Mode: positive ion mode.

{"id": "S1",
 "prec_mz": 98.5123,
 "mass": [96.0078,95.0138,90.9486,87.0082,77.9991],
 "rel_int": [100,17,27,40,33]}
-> Unknown. tR 114 s.

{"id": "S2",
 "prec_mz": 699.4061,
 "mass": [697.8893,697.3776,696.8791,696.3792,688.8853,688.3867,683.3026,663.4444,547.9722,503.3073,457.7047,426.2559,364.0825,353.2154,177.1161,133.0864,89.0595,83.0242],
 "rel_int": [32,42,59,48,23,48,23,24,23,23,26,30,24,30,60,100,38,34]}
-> Unknown. tR 136 s.

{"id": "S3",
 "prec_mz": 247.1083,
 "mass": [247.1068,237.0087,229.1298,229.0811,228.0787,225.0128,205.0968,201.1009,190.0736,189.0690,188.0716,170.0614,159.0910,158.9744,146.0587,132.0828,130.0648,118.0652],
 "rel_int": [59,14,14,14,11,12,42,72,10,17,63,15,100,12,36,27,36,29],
 "assignment": ["C13H15N2O3+ (precursor)","","","","","","C11H13N2O2+","","","","C11H10NO2+","C11H8NO+","C10H11N2+","","","","C9H8N+","C8H8N+"]}
-> [M+CH3CN+H]+ of C11H11NO3; best candidate, uncertain: Indolelactic acid, O=C(O)C(O)Cc1c[nH]c2ccccc12. Another ion of the same compound would help confirm this. tR 122 s.

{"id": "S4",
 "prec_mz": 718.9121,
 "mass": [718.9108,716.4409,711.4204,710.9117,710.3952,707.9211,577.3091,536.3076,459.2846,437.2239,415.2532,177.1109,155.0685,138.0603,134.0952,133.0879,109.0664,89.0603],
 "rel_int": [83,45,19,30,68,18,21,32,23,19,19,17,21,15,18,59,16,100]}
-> Unassigned. tR 136 s.

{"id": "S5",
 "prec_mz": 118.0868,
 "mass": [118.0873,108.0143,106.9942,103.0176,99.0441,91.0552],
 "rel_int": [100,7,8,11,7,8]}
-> Tentative composition C5H12NO2+. tR 88 s.

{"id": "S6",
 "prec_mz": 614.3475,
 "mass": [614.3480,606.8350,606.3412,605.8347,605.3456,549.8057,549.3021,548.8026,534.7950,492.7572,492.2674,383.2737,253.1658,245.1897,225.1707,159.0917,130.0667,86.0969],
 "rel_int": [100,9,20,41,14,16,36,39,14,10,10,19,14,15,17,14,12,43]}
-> Unknown. tR 132 s.

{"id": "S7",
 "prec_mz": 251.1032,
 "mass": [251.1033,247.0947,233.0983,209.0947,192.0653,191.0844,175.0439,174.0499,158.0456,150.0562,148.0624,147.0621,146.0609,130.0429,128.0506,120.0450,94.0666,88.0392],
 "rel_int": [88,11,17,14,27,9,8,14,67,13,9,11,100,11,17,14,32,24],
 "assignment": ["C12H15N2O4+ (precursor)","","","","C10H10NO3+","","","","C6H8NO4+","C8H8NO2+","","","C9H8NO+","","C9H6N+","C7H6NO+","C6H8N+","C3H6NO2+"]}
-> [M+H]+ of C12H14N2O4; a weak lead is 2-acetamido-4-(2-aminophenyl)-4-oxobutanoic acid, CC(=O)NC(CC(=O)c1ccccc1N)C(=O)O or something close to it. tR 111 s.
Structure candidates for C12H14N2O4 [M+H]+, most likely first: 43% 2-acetamido-4-(2-aminophenyl)-4-oxobutanoic acid, CC(=O)NC(CC(=O)c1ccccc1N)C(=O)O | 26% 2-acetamido-4-anilino-4-oxobutanoic acid, CC(=O)NC(CC(=O)Nc1ccccc1)C(=O)O | 31% none of these

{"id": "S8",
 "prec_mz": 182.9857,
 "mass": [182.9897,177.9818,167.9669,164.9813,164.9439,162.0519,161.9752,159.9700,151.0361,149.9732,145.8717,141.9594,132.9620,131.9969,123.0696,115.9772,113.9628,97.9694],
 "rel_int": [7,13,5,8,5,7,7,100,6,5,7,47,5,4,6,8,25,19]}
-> Likely inorganic or metal-containing ion. tR 95 s.

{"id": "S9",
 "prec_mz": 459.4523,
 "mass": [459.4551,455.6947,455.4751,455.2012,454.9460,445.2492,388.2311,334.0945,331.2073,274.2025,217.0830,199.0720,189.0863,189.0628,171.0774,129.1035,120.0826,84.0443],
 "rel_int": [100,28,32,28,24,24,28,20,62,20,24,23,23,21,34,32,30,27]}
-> Not annotated. tR 101 s.

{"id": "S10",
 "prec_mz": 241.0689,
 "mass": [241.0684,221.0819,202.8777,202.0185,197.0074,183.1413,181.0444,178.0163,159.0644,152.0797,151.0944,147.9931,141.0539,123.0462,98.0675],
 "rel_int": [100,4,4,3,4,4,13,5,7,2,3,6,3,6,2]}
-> Tentative composition C9H14NaO6+. tR 127 s.

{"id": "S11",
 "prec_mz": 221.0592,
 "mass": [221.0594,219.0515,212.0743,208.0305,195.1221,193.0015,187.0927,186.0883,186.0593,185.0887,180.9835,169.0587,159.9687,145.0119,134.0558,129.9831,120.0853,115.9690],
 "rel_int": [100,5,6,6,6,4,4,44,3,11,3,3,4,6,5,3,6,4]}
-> The ion is C10H10ClN4+. A better scan would help confirm this. tR 87 s.

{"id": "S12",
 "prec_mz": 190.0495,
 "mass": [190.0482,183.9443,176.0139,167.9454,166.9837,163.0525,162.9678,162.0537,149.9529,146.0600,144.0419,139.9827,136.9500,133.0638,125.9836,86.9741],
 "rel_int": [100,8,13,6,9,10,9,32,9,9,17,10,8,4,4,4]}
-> Neutral losses: CO to 162.0537, CO2 to 146.0600. tR 95 s.

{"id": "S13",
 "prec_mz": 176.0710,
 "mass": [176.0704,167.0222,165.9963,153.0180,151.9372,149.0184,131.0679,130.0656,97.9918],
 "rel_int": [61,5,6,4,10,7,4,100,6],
 "assignment": ["C10H10NO2+ (precursor)","","","","","","","C9H8N+",""]}
-> Ion C10H10NO2+, likely [M+H]+ of C10H9NO2; structure open. A better scan would help confirm this. tR 129 s.
Structure candidates for C10H9NO2 [M+H]+, most likely first: 22% Indole-3-acetic acid, O=C(O)Cc1c[nH]c2ccccc12 | 4% 1,4-dihydroquinoline-4-carboxylic acid, O=C(O)C1C=CNc2ccccc21 | 74% none of these

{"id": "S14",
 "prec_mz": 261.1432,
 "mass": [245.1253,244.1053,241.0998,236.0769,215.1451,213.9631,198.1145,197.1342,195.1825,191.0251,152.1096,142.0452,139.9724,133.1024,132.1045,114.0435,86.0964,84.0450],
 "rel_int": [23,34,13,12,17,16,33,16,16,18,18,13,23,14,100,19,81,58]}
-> No confident match or formula. tR 90 s.

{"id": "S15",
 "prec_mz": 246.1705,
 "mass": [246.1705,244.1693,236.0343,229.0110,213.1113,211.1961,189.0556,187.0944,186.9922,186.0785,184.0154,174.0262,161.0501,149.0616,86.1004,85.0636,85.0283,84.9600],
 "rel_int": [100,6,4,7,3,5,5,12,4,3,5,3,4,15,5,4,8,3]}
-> Tentative composition C12H24NO4+. A better scan would help confirm this. tR 96 s.

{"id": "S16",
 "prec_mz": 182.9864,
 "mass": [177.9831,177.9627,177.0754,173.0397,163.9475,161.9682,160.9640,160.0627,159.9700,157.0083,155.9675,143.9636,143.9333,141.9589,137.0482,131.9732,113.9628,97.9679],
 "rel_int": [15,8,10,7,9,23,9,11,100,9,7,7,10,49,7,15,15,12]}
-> Likely inorganic or metal-containing ion. tR 129 s.

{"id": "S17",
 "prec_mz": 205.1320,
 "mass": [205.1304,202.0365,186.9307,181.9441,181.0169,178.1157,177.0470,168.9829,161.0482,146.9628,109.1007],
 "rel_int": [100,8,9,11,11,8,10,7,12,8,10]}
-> The ion is C10H18N2NaO+. Another ion of the same compound would help confirm this. tR 140 s.

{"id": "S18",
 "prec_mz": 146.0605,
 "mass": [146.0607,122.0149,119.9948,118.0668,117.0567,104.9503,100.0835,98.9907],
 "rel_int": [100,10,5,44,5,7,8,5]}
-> Tentative composition C9H8NO+. A better scan would help confirm this. tR 126 s.

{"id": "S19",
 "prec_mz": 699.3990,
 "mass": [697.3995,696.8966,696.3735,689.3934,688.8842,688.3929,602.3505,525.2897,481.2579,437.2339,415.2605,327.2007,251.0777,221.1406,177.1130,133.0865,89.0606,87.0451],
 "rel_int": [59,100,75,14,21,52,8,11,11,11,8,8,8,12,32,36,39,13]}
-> Unassigned. tR 135 s.

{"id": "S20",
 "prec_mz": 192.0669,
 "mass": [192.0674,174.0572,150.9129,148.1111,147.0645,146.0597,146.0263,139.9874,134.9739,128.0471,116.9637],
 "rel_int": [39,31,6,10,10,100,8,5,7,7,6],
 "assignment": ["C10H10NO3+ (precursor)","","","","","C9H8NO+","","","","",""]}
-> Ion C10H10NO3+, likely [M+H]+ of C10H9NO3; structure open. A better scan would help confirm this. tR 108 s.
Structure candidates for C10H9NO3 [M+H]+, most likely first: 44% (2-oxo-2,3-dihydro-1H-indol-3-yl)acetic acid, O=C(O)CC1C(O)=Nc2ccccc21 | 4% 5-hydroxyindole-3-acetic acid, O=C(O)Cc1c[nH]c2ccc(O)cc12 | 52% none of these

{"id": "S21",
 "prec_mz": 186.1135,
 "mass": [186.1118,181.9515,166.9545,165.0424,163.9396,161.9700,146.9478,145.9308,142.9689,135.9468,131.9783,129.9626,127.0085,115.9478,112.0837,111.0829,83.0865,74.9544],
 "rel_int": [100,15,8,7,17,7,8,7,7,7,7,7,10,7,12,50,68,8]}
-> Tentative composition C9H16NO3+. tR 114 s.

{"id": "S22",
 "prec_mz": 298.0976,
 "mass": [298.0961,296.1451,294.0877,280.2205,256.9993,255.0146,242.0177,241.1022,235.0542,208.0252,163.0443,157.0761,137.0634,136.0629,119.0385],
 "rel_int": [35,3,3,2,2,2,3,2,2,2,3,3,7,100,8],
 "assignment": ["C11H16N5O3S+ (precursor)","","","","","","","","","","","","","C5H6N5+",""]}
-> [M+H]+ of C11H15N5O3S; a weak lead is 5'-methylthioadenosine, CSCC1OC(n2cnc3c(N)ncnc32)C(O)C1O or something close to it. tR 89 s.
Structure candidates for C11H15N5O3S [M+H]+, most likely first: 35% 5'-methylthioadenosine, CSCC1OC(n2cnc3c(N)ncnc32)C(O)C1O | 65% none of these

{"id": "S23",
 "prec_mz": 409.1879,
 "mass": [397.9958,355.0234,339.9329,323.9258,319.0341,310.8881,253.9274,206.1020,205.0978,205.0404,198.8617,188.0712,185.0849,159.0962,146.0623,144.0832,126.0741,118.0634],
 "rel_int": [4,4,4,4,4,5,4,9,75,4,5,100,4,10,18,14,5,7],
 "assignment": ["","","","","","","","","C11H13N2O2+","","","C11H10NO2+","","","","","",""]}
-> Tentative composition C22H25N4O4+. A better scan would help confirm this. tR 88 s.

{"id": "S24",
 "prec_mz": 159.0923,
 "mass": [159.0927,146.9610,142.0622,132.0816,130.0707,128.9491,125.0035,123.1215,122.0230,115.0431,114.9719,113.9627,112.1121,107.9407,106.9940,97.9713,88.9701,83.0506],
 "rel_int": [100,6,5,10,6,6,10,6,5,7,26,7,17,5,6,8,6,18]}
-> The ion is C10H11N2+. A better scan would help confirm this. tR 89 s.

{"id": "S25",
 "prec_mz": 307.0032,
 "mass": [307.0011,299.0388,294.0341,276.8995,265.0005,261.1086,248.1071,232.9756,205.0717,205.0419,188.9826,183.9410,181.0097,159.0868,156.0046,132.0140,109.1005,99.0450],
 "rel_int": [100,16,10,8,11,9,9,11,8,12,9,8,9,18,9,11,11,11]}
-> The ion is C10H9ClN4NaO2S+. Another ion of the same compound would help confirm this. tR 121 s.

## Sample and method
Source: Mus musculus
Acquired on: Bruker impact HD (Q-TOF)
Preparation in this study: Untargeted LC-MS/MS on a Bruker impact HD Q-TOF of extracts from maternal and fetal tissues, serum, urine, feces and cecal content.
Material: serum
Time: embryonic day 17.5
Project: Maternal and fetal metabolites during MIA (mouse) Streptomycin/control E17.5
